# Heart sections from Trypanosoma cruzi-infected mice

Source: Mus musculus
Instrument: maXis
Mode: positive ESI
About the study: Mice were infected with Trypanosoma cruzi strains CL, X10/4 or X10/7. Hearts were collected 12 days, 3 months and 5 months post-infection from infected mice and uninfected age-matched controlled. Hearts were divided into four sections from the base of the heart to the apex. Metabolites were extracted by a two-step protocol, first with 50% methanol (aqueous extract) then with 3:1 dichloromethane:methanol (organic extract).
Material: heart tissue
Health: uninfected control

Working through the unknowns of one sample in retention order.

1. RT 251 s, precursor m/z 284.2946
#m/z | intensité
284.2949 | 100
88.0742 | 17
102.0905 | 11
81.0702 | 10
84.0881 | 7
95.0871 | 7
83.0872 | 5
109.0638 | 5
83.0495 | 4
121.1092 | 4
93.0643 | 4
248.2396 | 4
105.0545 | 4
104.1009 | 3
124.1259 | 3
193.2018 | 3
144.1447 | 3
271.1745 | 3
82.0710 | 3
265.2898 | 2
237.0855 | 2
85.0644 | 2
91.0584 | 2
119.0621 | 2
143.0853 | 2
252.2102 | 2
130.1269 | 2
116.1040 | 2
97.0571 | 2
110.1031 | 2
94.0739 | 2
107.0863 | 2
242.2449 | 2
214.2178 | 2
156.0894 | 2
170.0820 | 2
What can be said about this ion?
Tentative composition C18H38NO+.

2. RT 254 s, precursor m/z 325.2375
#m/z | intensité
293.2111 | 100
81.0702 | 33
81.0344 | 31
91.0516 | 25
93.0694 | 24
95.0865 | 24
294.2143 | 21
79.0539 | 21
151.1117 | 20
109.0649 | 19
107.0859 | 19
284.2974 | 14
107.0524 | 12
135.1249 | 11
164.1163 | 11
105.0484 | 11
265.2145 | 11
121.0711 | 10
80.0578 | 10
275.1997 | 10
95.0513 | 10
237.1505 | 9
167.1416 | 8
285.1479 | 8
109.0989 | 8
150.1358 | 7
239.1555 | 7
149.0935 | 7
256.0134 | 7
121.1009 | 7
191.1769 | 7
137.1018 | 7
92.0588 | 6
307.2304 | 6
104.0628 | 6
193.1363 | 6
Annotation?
Tentative composition C19H33O4+.
Annotated peaks: 79.0539: C6H7+ | 81.0344: C5H5O+ | 81.0702: C6H9+ | 93.0694: C7H9+ | 95.0865: C7H11+ | 107.0859: C8H11+ | 109.0649: C7H9O+ | 121.1009: C9H13+ | 151.1117: C10H15O+ | 167.1416: C11H19O+ | 237.1505: C14H21O3+ (loss of C5H12O) | 265.2145: C17H29O2+ (loss of C2H4O2) | 275.1997: C18H27O2+ (loss of CH6O2) | 293.2111: C18H29O3+ (loss of CH4O)

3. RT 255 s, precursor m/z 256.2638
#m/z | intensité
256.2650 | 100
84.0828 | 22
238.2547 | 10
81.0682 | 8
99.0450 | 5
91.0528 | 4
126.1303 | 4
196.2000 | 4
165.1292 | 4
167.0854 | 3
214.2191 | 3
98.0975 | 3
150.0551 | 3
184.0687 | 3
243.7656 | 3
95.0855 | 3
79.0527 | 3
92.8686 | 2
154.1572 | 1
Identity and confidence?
The ion is C16H34NO+. This scan alone may not settle the call.

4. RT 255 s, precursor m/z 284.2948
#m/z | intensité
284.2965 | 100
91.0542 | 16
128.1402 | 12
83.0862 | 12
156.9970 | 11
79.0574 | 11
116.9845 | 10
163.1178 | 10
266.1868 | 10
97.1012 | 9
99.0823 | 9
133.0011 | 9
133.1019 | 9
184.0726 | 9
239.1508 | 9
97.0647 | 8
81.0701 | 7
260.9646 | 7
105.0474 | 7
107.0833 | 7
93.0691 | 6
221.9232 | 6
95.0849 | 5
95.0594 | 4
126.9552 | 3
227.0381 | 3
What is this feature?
Small ions: 97.1012 C7H13+, 83.0862 C6H11+, 81.0701 C6H9+. Formula: undetermined. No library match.

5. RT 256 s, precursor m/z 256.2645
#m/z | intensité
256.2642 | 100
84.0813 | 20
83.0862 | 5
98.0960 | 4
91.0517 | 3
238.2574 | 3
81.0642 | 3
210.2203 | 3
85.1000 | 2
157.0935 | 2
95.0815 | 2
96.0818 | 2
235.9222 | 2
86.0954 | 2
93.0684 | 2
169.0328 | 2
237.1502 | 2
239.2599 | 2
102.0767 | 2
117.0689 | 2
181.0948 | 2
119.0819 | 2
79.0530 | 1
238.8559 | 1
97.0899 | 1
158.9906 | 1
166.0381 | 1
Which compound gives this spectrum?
Tentative composition C16H34NO+.
Annotated peaks: 79.0530: C6H7+ | 83.0862: C6H11+ | 84.0813: C5H10N+ | 85.1000: C6H13+ | 86.0954: C5H12N+ | 93.0684: C7H9+ | 96.0818: C6H10N+ | 98.0960: C6H12N+ | 210.2203: C14H28N+ (loss of C2H6O) | 256.2642: precursor

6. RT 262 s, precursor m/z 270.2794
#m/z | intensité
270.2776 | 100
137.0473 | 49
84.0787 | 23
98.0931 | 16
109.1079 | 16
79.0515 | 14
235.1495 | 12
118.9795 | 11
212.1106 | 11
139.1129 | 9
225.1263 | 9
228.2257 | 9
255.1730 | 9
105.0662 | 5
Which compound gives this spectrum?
Tentative composition C17H36NO+. This scan alone may not settle the call. Some main peaks are unassigned, so the spectrum may be mixed.

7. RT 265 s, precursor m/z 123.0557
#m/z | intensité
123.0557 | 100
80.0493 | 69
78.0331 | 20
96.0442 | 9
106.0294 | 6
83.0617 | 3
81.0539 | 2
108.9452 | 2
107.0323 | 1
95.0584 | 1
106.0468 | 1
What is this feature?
Likely Nicotinamide, NC(=O)c1cccnc1 (C6H6N2O, [M+H]+). Class: Pyridines and derivatives.
Chance of each structure for C6H6N2O [M+H]+: Nicotinamide, NC(=O)c1cccnc1 (89%) | something else (11%)
Annotated peaks: 78.0331: C5H4N+ (loss of CH3NO) | 80.0493: C5H6N+ (loss of HNCO) | 96.0442: C5H6NO+ (loss of HCN) | 106.0294: C6H4NO+ (loss of NH3) | 123.0557: precursor

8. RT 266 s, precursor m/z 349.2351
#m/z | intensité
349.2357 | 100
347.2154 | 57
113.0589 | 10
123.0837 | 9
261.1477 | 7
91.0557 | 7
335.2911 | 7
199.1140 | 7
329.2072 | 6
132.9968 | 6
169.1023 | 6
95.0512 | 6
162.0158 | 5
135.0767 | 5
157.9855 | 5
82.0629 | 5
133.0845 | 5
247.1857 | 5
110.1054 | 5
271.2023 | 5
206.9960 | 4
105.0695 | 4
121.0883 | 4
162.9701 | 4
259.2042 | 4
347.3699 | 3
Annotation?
Tentative composition C19H34NaO4+. This ion alone may not settle the call.

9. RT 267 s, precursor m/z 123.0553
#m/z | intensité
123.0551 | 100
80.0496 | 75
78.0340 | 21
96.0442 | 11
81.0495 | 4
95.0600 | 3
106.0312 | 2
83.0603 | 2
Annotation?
Likely Nicotinamide, NC(=O)c1cccnc1 (C6H6N2O, [M+H]+). Class: Pyridines and derivatives.
Chance of each structure for C6H6N2O [M+H]+: Nicotinamide, NC(=O)c1cccnc1 (90%) | something else (10%)
Annotated peaks: 78.0340: C5H4N+ (loss of CH3NO) | 80.0496: C5H6N+ (loss of HNCO) | 95.0600: C5H7N2+ (loss of CO) | 96.0442: C5H6NO+ (loss of HCN) | 123.0551: precursor

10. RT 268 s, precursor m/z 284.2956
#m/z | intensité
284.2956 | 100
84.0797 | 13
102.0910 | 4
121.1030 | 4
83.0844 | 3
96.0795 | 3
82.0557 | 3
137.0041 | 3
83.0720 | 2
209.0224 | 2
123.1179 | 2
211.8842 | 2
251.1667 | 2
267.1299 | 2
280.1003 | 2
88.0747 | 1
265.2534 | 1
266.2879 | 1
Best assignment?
Tentative composition C18H38NO+.
Chance of each structure for C18H37NO [M+H]+: 1-(6,10-dimethylundecan-2-yl)piperidin-3-ol, CC(C)CCCC(C)CCCC(C)N1CCCC(O)C1 (8%) | 1-(6,10-dimethylundecan-2-yl)piperidin-4-ol, CC(C)CCCC(C)CCCC(C)N1CCC(O)CC1 (4%) | something else (88%)
Annotated peaks: 83.0844: C6H11+ | 84.0797: C5H10N+ | 88.0747: C4H10NO+ | 96.0795: C6H10N+ | 102.0910: C5H12NO+ | 123.1179: C9H15+ | 284.2956: precursor

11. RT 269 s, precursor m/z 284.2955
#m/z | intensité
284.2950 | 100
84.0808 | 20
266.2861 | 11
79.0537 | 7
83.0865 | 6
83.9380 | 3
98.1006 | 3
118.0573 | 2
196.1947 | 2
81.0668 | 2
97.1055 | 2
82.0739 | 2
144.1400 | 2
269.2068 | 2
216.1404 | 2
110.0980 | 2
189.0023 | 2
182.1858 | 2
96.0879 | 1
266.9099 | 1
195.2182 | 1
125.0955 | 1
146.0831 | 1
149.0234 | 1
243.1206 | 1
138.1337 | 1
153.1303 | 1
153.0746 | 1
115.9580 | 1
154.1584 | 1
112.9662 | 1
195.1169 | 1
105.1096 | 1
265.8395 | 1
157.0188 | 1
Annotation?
C18H38NO+; most likely C18H37NO as [M+H]+. No structure assigned.
Annotated peaks: 79.0537: C6H7+ | 83.0865: C6H11+ | 84.0808: C5H10N+ | 125.0955: C8H13O+ | 154.1584: C10H20N+ | 266.2861: C18H36N+ (loss of H2O) | 284.2950: precursor

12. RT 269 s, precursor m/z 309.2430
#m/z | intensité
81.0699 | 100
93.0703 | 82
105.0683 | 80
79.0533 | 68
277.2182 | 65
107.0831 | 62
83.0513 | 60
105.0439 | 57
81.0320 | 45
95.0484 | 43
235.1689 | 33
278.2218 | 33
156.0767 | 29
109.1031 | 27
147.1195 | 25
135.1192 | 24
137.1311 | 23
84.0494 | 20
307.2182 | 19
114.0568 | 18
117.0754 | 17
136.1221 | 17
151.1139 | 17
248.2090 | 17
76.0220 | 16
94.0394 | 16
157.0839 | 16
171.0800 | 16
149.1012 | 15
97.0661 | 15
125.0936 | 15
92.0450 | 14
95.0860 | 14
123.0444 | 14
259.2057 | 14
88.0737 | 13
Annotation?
Tentative composition C19H33O3+.
Annotated peaks: 79.0533: C6H7+ | 81.0320: C5H5O+ | 81.0699: C6H9+ | 93.0703: C7H9+ | 95.0484: C6H7O+ | 95.0860: C7H11+ | 97.0661: C6H9O+ | 105.0683: C8H9+ | 123.0444: C7H7O2+ | 137.1311: C10H17+ | 235.1689: C15H23O2+ (loss of C4H10O) | 259.2057: C18H27O+ (loss of CH6O2) | 277.2182: C18H29O2+ (loss of CH4O)

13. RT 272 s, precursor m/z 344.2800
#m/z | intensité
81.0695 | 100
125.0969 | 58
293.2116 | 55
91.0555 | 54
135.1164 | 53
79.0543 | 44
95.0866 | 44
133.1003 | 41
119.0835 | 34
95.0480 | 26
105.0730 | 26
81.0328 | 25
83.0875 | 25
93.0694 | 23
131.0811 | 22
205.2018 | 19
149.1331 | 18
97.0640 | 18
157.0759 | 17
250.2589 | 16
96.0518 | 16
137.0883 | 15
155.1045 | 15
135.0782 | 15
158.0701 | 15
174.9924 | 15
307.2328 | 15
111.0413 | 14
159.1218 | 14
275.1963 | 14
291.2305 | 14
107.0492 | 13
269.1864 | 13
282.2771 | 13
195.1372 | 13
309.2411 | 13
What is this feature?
Tentative composition C19H38NO4+.
Annotated peaks: 79.0543: C6H7+ | 81.0328: C5H5O+ | 81.0695: C6H9+ | 91.0555: C7H7+ | 93.0694: C7H9+ | 95.0480: C6H7O+ | 95.0866: C7H11+ | 97.0640: C6H9O+ | 107.0492: C7H7O+ | 125.0969: C8H13O+ | 133.1003: C10H13+ | 135.1164: C10H15+ | 149.1331: C11H17+ | 282.2771: C18H36NO+ (loss of CH2O3) | 291.2305: C19H31O2+ (loss of 2 H2O + NH3) | 309.2411: C19H33O3+ (loss of H2O + NH3)

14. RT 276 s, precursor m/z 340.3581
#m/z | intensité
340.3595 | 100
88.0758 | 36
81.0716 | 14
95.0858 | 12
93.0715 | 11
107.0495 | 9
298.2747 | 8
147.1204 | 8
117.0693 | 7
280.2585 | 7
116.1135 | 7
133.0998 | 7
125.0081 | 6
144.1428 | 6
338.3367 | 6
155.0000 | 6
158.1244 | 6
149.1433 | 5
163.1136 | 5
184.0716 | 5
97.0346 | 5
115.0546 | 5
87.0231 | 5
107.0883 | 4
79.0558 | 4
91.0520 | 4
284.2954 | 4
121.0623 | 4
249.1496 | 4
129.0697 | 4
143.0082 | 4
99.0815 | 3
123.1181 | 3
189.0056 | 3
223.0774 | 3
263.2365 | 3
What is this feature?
Tentative composition C22H46NO+. This scan alone may not settle the call.

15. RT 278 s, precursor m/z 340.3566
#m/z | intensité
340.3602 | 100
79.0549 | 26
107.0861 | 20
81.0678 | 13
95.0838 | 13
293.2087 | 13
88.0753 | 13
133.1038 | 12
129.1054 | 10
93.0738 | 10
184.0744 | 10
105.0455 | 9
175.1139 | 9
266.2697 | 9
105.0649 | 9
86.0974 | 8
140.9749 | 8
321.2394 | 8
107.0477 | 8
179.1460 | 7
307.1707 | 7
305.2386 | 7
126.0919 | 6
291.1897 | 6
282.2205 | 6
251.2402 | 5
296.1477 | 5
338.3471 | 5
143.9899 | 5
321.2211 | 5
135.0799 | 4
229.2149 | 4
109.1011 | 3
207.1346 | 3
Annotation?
Small ions: 109.1011 C8H13+, 107.0861 C8H11+, 105.0649 C3H9N2O2+, 88.0753 C4H10NO+, 86.0974 C5H12N+, 79.0549 C6H7+. Formula: undetermined. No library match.

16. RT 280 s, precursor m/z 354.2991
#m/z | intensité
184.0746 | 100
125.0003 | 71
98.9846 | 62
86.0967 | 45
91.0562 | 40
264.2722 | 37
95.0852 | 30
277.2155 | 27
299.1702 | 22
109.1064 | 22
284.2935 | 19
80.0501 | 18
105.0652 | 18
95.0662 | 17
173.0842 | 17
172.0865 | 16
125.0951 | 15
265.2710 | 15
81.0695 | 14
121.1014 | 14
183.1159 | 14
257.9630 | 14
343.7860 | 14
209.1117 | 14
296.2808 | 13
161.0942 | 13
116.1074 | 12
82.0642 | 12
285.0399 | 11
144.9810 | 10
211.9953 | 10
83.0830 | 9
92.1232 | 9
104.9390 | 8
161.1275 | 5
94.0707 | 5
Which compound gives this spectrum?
Small ions: 121.1014 C9H13+, 86.0967 C5H12N+, 80.0501 C5H6N+. Formula: undetermined. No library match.
